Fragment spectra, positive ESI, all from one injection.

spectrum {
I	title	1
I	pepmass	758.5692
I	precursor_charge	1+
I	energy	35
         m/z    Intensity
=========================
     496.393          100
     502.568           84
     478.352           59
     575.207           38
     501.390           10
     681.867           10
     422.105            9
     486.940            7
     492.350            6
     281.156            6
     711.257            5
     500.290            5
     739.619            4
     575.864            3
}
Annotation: Ion C42H81NO8P+, likely [M+H]+ of C42H80NO8P; structure open. Class: Glycerophospholipids. Retention 5945 s.
Fragment ions: 478.352 C28H48NO5+; 496.393 C29H55NO3P+

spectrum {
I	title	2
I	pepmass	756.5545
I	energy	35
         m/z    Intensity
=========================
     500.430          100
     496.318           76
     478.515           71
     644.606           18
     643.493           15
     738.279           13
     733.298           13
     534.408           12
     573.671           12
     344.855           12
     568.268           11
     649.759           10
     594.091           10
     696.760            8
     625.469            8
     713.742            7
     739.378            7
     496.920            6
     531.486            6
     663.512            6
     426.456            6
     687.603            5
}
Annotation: Ion formula probably C42H79NO8P+. Retention 5954 s.
Fragment ions: 496.318 C27H47NO5P+; 500.430 C29H58NO5+; 534.408 C32H57NO3P+; 663.512 C40H72O5P+ (loss of C2H7NO3)

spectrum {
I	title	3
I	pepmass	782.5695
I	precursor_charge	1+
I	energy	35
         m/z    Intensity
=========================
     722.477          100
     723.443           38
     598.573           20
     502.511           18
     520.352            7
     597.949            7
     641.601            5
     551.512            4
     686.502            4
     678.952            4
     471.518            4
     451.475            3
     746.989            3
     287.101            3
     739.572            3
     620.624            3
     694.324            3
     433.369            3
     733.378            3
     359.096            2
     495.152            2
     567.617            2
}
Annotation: Ion formula probably C44H81NO8P+. Some main peaks are unassigned, so the spectrum may be mixed. Retention 5958 s.

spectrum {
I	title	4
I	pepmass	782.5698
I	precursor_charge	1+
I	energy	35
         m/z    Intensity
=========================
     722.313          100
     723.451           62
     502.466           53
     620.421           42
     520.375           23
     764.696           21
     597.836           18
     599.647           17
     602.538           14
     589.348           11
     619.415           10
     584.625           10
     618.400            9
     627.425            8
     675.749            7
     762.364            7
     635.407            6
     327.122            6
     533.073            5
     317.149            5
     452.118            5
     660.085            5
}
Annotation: Ion formula probably C44H81NO8P+. Some main peaks are unassigned, so the spectrum may be mixed. Retention 6001 s.

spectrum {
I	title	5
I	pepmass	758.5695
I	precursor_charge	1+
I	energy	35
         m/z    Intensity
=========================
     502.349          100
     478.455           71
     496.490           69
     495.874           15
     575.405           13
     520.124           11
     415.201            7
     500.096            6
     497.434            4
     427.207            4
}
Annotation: Ion formula probably C42H81NO8P+. Retention 6016 s.
Fragment ions: 496.490 C35H62N+; 502.349 C23H53NO8P+; 575.405 C31H60O7P+ (loss of C11H21NO)

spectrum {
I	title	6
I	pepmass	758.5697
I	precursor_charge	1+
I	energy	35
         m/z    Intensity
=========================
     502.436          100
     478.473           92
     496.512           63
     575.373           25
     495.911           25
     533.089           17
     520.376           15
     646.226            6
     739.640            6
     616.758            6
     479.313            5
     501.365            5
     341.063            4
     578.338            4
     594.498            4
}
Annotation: Probably PC 34:2, C42H80NO8P, as [M+H]+. Retention 6042 s.
Fragment ions: 479.313 C24H48O7P+; 502.436 C29H61NO3P+; 520.376 C27H55NO6P+; 575.373 C30H56O8P+ (loss of C12H25N)

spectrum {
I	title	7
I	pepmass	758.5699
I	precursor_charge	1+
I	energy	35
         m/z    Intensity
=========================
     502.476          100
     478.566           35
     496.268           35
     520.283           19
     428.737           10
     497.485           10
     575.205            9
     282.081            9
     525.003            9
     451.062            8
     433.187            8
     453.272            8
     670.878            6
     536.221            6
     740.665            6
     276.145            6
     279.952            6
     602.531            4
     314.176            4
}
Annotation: Tentatively the lipid PC 34:2 (C42H80NO8P, [M+H]+). Retention 6094 s.
Fragment ions: 314.176 C19H24NO3+

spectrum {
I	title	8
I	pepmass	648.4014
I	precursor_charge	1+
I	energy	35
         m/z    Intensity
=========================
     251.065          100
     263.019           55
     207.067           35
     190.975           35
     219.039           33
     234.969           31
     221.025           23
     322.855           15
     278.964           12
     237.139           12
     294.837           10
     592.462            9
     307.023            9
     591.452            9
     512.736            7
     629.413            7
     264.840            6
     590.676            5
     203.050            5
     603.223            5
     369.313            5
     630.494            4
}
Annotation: Unassigned. Retention 6143 s.

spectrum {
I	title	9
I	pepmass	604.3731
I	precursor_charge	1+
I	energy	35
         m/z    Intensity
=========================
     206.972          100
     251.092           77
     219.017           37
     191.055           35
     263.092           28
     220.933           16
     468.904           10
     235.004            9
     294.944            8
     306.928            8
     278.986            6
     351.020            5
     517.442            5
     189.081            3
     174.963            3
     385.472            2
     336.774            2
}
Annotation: Candidate ion formulas, none certain: C27H60NO9P2+ 0.27. Retention 6157 s.

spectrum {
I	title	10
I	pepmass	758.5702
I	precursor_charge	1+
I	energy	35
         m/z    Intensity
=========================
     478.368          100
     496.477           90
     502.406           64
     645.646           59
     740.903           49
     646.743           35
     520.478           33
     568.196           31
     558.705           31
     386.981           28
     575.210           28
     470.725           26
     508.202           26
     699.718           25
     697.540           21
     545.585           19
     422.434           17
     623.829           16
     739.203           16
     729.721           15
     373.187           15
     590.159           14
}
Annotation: Ion formula probably C42H81NO8P+. Retention 6299 s.

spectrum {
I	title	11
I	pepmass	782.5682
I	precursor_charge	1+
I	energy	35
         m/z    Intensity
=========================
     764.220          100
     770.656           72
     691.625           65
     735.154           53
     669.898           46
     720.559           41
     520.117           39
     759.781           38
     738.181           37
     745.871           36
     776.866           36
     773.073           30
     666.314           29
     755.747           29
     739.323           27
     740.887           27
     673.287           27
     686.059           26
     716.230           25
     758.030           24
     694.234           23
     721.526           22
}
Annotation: Ion formula probably C44H81NO8P+. Some main peaks are unassigned, so the spectrum may be mixed. Retention 6307 s.

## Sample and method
Listed for the study as a whole: Petroselinum crispum, blank sample
Instrument: LTQ-FT (Thermo Fisher Scientific)
Sample metadata: cultivar: Paramount; tissue: shoot; treatment: greenhouse grown, 34S labeled; organism: Petroselinum crispum
Title: LC-MS analysis of parsley
